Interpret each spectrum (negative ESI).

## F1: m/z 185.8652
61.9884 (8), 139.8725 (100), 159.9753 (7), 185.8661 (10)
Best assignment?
Reads as inorganic or metal-containing ion. A better scan would help confirm this. (p = 0.78). Observed at 2.2 min. Collision energy 30.

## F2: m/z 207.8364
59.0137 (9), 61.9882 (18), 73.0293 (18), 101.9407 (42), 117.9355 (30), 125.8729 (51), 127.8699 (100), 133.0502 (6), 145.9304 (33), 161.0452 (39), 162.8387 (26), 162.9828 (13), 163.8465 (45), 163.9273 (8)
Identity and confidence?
Reads as inorganic or metal-containing ion. (p = 0.80) The spectrum may be mixed. Observed at 2.2 min. Collision energy 30.

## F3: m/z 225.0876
82.0297 (19, C4H4NO-), 89.0241 (10, C3H5O3-), 91.9122 (8), 104.9280 (8), 112.0404 (7, C5H6NO2-), 135.9019 (27), 178.8341 (12), 181.0980 (100, C9H13N2O2- (loss of CO2)), 225.0877 (60, C10H13N2O4- precursor)
Best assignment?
[M-H]- of C10H14N2O4; probably PyroGlu-Pro, O=C1CCC(C(=O)N2CCCC2C(=O)O)N1 or a near isomer. (p = 0.73). Observed at 2.2 min. Collision energy 30.
Possible structures for C10H14N2O4 [M-H]- (probability): PyroGlu-Pro, O=C1CCC(C(=O)N2CCCC2C(=O)O)N1: 0.46; O=C(O)C1CCC(=O)N1C(=O)C1CCCN1: 0.09; Cyclo(Pro-Glu), O=C(O)CCC1NC(=O)C2CCCN2C1=O: 0.05; something else: 0.40

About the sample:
Species: Mus musculus
MS platform: Thermo Orbitrap Exploris 120
Sample metadata: dose: 12 mg/kg; time: 8 weeks; strain: C57BL/6J; material: ileal contents; extract: 80% methanol-water; treatment: sodium fluoride (gavage)
Project: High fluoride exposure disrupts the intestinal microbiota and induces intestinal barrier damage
